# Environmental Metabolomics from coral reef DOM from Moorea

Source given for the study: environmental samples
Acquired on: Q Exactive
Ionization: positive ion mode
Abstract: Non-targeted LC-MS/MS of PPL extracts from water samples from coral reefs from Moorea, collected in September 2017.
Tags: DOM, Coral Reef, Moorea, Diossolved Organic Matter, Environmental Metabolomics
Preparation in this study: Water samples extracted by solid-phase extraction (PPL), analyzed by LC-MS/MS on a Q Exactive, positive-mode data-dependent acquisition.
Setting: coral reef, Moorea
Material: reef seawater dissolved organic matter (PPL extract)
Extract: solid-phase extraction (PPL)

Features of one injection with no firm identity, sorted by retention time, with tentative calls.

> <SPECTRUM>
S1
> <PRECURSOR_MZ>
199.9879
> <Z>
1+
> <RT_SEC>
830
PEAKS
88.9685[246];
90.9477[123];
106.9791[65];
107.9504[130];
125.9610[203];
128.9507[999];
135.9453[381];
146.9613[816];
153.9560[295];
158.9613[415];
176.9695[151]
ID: Reads as inorganic or metal-containing ion. (p = 0.80)

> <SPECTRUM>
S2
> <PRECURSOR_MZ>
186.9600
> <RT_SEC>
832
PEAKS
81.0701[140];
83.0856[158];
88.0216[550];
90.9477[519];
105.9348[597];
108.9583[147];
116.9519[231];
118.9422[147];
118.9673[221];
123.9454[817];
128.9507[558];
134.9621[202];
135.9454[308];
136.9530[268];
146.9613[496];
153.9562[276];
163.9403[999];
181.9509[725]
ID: Reads as inorganic or metal-containing ion. (p = 0.80)

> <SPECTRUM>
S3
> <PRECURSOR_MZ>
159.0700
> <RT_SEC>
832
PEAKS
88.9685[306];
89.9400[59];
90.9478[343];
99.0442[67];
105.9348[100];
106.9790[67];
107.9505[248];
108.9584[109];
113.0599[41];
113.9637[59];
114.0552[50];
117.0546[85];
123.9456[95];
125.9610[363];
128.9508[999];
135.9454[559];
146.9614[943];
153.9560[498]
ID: Reads as inorganic or metal-containing ion. A better scan would help confirm this. (p = 0.77)

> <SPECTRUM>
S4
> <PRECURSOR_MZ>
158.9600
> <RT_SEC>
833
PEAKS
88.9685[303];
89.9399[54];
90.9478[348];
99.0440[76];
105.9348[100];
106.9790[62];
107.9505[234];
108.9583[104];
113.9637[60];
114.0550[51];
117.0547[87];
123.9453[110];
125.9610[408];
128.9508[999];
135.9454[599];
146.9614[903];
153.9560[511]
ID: Reads as inorganic or metal-containing ion. (p = 0.80)

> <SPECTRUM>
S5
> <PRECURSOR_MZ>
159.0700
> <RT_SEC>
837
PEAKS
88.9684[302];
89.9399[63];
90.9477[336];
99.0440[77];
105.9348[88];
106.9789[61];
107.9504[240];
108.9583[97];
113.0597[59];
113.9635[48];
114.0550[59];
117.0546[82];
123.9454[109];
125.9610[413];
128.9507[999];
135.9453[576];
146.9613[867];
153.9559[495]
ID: Reads as inorganic or metal-containing ion. A better scan would help confirm this. (p = 0.78)

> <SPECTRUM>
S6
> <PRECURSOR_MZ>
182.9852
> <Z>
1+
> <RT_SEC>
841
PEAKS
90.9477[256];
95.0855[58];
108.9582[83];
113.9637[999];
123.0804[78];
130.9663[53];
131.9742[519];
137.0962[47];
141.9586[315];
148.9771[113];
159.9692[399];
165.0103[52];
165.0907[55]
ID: Probably not a sample metabolite as such: iron adduct ion, FeC5H7N2O2+. A better scan would help confirm this. (p = 0.92)

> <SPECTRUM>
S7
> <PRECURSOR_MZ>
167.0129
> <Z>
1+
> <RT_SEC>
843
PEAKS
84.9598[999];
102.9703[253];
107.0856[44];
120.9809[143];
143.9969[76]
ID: Reads as inorganic or metal-containing ion. (p = 0.80)

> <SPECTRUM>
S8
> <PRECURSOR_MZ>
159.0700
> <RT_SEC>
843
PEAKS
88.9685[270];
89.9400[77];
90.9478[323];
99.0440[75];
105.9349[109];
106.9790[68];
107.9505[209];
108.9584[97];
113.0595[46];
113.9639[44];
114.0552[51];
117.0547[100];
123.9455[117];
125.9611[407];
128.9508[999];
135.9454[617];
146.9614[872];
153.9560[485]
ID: Reads as inorganic or metal-containing ion. A better scan would help confirm this. (p = 0.78)

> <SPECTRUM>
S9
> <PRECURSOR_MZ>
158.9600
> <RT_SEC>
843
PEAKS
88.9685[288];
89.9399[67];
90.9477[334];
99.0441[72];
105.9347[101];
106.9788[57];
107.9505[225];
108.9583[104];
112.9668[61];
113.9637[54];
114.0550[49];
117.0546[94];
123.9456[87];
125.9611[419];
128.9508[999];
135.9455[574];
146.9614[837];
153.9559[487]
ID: Reads as inorganic or metal-containing ion. (p = 0.80)

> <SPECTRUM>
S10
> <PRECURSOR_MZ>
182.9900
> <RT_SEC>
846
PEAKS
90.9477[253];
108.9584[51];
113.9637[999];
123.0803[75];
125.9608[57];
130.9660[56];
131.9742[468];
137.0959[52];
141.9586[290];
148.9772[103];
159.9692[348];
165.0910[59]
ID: Reads as inorganic or metal-containing ion. (p = 0.80)

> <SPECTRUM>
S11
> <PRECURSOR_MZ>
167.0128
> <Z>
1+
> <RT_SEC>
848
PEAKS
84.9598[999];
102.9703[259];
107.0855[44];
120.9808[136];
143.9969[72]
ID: Reads as inorganic or metal-containing ion. (p = 0.80)

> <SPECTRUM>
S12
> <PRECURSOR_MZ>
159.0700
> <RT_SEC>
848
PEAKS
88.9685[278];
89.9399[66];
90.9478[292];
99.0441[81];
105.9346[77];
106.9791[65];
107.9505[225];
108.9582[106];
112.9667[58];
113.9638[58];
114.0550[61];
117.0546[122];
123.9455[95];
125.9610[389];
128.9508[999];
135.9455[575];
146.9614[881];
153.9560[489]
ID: Reads as inorganic or metal-containing ion. A better scan would help confirm this. (p = 0.78)

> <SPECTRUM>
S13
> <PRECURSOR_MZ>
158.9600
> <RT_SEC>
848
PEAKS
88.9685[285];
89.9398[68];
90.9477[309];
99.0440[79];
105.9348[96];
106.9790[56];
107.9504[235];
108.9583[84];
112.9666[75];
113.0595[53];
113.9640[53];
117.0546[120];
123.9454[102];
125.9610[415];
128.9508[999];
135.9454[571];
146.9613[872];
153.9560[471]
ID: Reads as inorganic or metal-containing ion. (p = 0.80)

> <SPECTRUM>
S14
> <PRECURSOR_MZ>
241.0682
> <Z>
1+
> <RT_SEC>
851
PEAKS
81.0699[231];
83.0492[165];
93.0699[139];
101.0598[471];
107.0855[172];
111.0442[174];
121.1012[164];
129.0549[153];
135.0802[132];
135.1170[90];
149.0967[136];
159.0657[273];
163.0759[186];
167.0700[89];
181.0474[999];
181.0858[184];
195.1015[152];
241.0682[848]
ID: Tentatively triacetin, CC(=O)OCC(COC(C)=O)OC(C)=O or a related isomer (C9H14O6, [M+Na]+). (p = 0.52).
Possible structures for C9H14O6 [M+Na]+ (probability): 0.50 triacetin, CC(=O)OCC(COC(C)=O)OC(C)=O; 0.04 3-acetyloxy-2-(acetyloxymethyl)-2-methylpropanoic acid, CC(=O)OCC(C)(COC(C)=O)C(=O)O; 0.46 not listed
Fragment ions: 81.0699 C6H9+; 83.0492 C5H7O+; 93.0699 C7H9+; 101.0598 C5H9O2+; 111.0442 C6H7O2+; 129.0549 C6H9O3+; 159.0657 C7H11O4+ (C2H3NaO2 lost); 167.0700 C9H11O3+ (H3NaO3 lost); 181.0474 C7H10NaO4+ (C2H4O2 lost); 241.0682 C9H14NaO6+ (precursor)

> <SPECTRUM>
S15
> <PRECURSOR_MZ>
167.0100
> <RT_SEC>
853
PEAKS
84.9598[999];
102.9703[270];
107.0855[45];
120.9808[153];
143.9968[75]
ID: Probably not a sample metabolite as such: calcium adduct ion, CaC3H8N2O2Na+. (p = 0.86)

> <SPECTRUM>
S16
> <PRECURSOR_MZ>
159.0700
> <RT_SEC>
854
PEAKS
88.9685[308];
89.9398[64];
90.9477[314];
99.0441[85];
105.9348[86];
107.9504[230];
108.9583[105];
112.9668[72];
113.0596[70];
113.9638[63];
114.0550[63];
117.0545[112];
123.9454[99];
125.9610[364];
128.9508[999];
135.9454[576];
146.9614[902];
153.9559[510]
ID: Reads as inorganic or metal-containing ion. A better scan would help confirm this. (p = 0.78)

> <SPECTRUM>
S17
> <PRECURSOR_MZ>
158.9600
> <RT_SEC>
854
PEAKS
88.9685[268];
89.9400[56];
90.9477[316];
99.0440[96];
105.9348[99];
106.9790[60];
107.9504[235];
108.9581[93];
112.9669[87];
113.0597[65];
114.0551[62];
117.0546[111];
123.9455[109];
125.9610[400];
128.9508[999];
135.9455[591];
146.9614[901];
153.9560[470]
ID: Reads as inorganic or metal-containing ion. (p = 0.80)

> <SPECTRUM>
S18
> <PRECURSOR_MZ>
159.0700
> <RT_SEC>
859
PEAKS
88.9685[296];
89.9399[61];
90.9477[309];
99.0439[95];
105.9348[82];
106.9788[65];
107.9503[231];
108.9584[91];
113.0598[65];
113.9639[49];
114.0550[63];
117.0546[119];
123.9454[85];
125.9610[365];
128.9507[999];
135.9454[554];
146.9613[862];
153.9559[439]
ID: Reads as inorganic or metal-containing ion. A better scan would help confirm this. (p = 0.78)

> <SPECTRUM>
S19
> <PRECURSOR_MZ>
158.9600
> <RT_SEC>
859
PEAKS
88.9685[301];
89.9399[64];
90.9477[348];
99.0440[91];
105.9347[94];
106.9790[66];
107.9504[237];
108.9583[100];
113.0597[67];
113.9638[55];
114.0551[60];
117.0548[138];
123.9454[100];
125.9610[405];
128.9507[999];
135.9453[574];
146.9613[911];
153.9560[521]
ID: Reads as inorganic or metal-containing ion. (p = 0.80)

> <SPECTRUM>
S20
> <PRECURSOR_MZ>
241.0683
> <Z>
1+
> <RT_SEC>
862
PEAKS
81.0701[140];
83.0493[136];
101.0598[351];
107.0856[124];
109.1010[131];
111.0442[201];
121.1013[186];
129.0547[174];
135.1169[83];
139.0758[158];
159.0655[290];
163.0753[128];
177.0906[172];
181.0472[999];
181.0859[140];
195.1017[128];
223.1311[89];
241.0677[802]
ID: [M+Na]+ of C9H14O6; best candidate, uncertain: triacetin, CC(=O)OCC(COC(C)=O)OC(C)=O. (p = 0.61).
Possible structures for C9H14O6 [M+Na]+ (probability): 0.61 triacetin, CC(=O)OCC(COC(C)=O)OC(C)=O; 0.04 4-acetyloxyheptanedioic acid, CC(=O)OC(CCC(=O)O)CCC(=O)O; 0.35 not listed
Fragment ions: 81.0701 C6H9+; 83.0493 C5H7O+; 101.0598 C5H9O2+; 111.0442 C6H7O2+; 129.0547 C6H9O3+; 139.0758 C8H11O2+; 159.0655 C7H11O4+ (C2H3NaO2 lost); 181.0472 C7H10NaO4+ (C2H4O2 lost); 241.0677 C9H14NaO6+ (precursor)

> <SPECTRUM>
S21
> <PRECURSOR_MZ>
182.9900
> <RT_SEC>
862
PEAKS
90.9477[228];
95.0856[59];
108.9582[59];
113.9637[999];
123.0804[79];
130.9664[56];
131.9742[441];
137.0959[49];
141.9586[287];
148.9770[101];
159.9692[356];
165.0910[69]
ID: Reads as inorganic or metal-containing ion. (p = 0.80)

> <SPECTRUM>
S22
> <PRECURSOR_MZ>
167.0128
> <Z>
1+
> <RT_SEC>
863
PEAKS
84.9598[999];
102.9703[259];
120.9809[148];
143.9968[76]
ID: Reads as inorganic or metal-containing ion. (p = 0.80)

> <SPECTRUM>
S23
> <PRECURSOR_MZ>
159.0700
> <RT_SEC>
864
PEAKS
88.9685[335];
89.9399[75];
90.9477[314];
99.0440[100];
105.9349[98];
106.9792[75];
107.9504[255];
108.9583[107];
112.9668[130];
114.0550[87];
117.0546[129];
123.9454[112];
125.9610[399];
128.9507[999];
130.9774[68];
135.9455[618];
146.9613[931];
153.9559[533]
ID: Reads as inorganic or metal-containing ion. A better scan would help confirm this. (p = 0.78)

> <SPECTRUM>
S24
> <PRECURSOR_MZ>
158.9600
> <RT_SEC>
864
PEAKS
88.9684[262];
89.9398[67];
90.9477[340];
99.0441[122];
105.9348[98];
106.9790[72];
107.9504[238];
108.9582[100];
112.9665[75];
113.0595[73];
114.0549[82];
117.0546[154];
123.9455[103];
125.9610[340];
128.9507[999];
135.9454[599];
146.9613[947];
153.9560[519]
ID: Reads as inorganic or metal-containing ion. (p = 0.80)

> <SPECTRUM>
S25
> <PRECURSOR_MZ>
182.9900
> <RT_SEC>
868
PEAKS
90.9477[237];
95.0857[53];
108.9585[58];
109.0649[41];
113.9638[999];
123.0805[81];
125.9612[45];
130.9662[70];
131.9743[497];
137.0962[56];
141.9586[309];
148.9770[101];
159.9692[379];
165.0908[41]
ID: Reads as inorganic or metal-containing ion. (p = 0.80)
